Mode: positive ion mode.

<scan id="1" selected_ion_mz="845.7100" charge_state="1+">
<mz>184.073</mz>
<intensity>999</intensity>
<ion>"C5H15NO4P+"</ion>
</scan>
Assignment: Ion formula probably C48H98N2O7P+. Observed at 17.7 min. Collision energy 30.

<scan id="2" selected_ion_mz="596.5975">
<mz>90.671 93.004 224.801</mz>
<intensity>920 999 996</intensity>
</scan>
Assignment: Ion formula probably C38H78NO3+. This scan alone may not settle the call. Some main peaks are unassigned, so the spectrum may be mixed. The spectrum may be mixed. Observed at 17.8 min. Collision energy 30.

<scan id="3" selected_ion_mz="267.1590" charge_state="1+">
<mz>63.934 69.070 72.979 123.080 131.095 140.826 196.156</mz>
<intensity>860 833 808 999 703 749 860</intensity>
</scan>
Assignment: Ion formula probably C15H23O4+. Some main peaks are unassigned, so the spectrum may be mixed. Observed at 17.8 min. Collision energy 30.

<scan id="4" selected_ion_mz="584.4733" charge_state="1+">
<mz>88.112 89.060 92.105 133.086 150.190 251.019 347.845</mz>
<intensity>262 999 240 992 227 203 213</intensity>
<ion>"" "C4H9O2+" "" "C6H13O3+" "" "" ""</ion>
</scan>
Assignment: Ion formula probably C30H66NO9+. Class: Organooxygen compounds. Observed at 17.8 min. Collision energy 30.

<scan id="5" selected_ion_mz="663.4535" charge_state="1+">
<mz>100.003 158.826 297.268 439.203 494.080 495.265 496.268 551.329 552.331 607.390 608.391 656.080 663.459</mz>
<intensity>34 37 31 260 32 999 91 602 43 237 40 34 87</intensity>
<ion>"" "" "" "C26H32O4P+" "" "C30H40O4P+" "" "" "" "C38H56O4P+ (loss of C4H8)" "" "" "C42H64O4P+ precursor"</ion>
</scan>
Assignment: Likely Tris(2,4-di-tert-butylphenyl)phosphate, CC(C)(C)c1ccc(OP(=O)(Oc2ccc(C(C)(C)C)cc2C(C)(C)C)Oc2ccc(C(C)(C)C)cc2C(C)(C)C)c(C(C)(C)C)c1 (C42H63O4P, [M+H]+). Class: Organic phosphoric acids and derivatives. Observed at 17.8 min. Collision energy 30.
Chance of each structure for C42H63O4P [M+H]+: 0.82 Tris(2,4-di-tert-butylphenyl)phosphate, CC(C)(C)c1ccc(OP(=O)(Oc2ccc(C(C)(C)C)cc2C(C)(C)C)Oc2ccc(C(C)(C)C)cc2C(C)(C)C)c(C(C)(C)C)c1; 0.18 other

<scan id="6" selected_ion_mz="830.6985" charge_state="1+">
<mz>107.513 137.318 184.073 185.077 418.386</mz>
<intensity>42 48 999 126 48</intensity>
<ion>"" "" "C5H15NO4P+" "" ""</ion>
</scan>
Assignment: Likely the lipid PC O-40:1 (C48H96NO7P, [M+H]+). Observed at 17.8 min. Collision energy 30.

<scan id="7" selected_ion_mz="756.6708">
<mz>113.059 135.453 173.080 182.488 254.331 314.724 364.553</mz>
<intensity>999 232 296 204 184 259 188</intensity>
<ion>"C6H9O2+" "" "C8H13O4+" "" "" "" ""</ion>
</scan>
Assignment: Ion formula probably C45H90NO7+. This scan alone may not settle the call. Observed at 17.8 min. Collision energy 30.

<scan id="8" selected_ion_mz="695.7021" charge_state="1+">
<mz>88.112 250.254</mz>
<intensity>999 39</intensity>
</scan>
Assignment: Candidate ion formulas, none certain: C44H91N2O3+ 0.82. If right, neutral C44H90N2O3, [M+H]+. Small ions: 88.112 C5H14N+. Observed at 17.8 min. Collision energy 30.

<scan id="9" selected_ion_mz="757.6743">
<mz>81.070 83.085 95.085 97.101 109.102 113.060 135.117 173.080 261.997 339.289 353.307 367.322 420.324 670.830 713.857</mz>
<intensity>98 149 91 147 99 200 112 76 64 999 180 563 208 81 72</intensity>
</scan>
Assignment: Ion formula probably C45H90NO7+. The selected precursor is its M+1 isotope peak. Observed at 17.8 min. Collision energy 30.

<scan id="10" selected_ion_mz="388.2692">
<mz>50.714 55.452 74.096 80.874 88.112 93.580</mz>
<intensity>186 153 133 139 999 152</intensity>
<ion>"" "" "C4H12N+" "" "C5H14N+" ""</ion>
</scan>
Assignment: Ion formula probably C20H38NO6+. This scan alone may not settle the call. Observed at 17.8 min. Collision energy 30.

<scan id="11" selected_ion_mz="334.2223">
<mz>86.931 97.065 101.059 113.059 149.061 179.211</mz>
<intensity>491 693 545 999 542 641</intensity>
<ion>"" "C6H9O+" "C5H9O2+" "C6H9O2+" "" ""</ion>
</scan>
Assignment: Ion formula C16H32NO6+; adduct and structure open. This scan alone may not settle the call. The spectrum may be mixed. Observed at 17.8 min. Collision energy 30.

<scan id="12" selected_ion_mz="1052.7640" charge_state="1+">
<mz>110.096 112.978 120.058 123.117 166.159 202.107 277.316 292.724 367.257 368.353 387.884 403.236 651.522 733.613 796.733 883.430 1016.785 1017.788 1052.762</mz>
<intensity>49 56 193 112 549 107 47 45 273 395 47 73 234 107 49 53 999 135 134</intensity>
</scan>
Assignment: Mass differences fit HCl to 1016.785. Small ions: 166.159 C11H20N+, 123.117 C9H15+. Observed at 17.8 min. Collision energy 30.

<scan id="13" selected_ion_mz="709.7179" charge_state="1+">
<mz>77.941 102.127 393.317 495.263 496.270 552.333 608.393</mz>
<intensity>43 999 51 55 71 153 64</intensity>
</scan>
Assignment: Candidate ion formulas, none certain: C45H93N2O3+ 0.25. Small ions: 102.127 C6H16N+. Observed at 17.8 min. Collision energy 30.

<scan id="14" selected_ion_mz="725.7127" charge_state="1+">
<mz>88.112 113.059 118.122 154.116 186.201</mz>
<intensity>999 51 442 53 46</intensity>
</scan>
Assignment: Candidate ion formulas, none certain: C45H93N2O4+ 0.37. Small ions: 118.122 C6H16NO+, 113.059 C6H9O2+, 88.112 C5H14N+. Observed at 17.8 min. Collision energy 30.

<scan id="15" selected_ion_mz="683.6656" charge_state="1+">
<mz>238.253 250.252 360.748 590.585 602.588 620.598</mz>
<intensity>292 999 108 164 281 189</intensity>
<ion>"C16H32N+" "C17H32N+" "" "C39H76NO2+ (loss of C3H11NO2)" "" "C40H78NO3+ (loss of C2H9NO)"</ion>
</scan>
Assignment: Ion formula probably C42H87N2O4+. Observed at 17.8 min. Collision energy 30.

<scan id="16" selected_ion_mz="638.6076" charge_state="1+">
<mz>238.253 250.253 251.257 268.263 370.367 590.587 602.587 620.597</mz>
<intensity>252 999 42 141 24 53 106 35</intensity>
<ion>"C16H32N+" "C17H32N+" "" "C17H34NO+" "" "C39H76NO2+ (loss of CH4O2)" "C40H76NO2+ (loss of 2 H2O)" ""</ion>
</scan>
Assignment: Likely the lipid Cer 40:1;O3 (C40H79NO4, [M+H]+). Observed at 17.8 min. Collision energy 30.

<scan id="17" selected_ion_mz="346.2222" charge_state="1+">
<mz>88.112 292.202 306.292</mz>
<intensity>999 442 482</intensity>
<ion>"C5H14N+" "" ""</ion>
</scan>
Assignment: Ion formula probably C17H32NO6+. This scan alone may not settle the call. Observed at 17.8 min. Collision energy 30.

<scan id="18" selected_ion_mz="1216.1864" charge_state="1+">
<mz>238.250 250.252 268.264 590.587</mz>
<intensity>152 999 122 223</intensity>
<ion>"" "C17H32N+" "C17H34NO+" ""</ion>
</scan>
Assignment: Ion formula probably C78H155N2O6+. Observed at 17.8 min. Collision energy 30.

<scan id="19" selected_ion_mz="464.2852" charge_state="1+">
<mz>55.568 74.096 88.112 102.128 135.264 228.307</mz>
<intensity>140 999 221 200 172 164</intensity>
<ion>"" "C4H12N+" "C5H14N+" "C6H16N+" "" ""</ion>
</scan>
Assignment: Ion formula probably C22H42NO9+. Another ion of the same compound would help confirm this. Observed at 17.8 min. Collision energy 30.

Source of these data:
Source: Caenorhabditis elegans
MS platform: Thermo Orbitrap ID-X Tribrid
Study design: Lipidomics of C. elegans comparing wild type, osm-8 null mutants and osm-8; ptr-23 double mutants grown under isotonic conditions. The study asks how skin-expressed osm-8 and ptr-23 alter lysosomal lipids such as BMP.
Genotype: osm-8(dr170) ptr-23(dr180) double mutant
Method: positive mode lipidomics, C18
Medium: NGM plates with OP50, 51 mM NaCl
Time: day 1 adult
Material: whole worms (day 1 adults)
Dataset: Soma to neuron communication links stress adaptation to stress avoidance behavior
